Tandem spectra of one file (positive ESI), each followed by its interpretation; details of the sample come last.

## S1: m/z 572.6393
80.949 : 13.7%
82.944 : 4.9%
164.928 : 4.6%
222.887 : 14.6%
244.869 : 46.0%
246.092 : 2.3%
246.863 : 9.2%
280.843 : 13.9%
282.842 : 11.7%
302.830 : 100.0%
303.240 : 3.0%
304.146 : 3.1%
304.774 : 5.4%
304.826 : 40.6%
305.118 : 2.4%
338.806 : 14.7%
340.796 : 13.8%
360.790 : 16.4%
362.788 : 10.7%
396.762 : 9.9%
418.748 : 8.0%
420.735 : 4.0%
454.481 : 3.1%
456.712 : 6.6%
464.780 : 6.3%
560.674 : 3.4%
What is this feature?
Likely inorganic or metal-containing ion. Observed at 79 s.

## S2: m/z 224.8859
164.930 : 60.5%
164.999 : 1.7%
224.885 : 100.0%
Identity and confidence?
Likely inorganic or metal-containing ion. A better scan would help confirm this. Observed at 80 s.

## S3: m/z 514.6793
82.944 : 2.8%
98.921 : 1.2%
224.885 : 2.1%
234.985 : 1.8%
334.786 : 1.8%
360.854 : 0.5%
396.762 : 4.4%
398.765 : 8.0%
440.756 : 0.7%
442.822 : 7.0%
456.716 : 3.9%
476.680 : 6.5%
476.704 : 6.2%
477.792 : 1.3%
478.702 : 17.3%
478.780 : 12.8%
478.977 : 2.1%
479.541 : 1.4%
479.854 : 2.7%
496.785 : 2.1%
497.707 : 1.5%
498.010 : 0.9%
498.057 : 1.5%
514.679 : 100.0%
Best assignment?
Likely inorganic or metal-containing ion. A better scan would help confirm this. Observed at 80 s.

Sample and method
Organism: Mus musculus
Instrument: 6545 Q-TOF LC/MS
Study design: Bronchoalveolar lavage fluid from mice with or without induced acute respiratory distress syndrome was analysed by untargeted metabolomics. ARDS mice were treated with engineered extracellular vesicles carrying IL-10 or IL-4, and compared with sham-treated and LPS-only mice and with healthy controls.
Run details: extract: chloroform-methanol-water (1:3:1); material: bronchoalveolar lavage fluid; health: ARDS (acute respiratory distress syndrome); latitude and longitude as deposited: 40.00 N, 83.02 W; treatment: IL-4 engineered extracellular vesicles
Data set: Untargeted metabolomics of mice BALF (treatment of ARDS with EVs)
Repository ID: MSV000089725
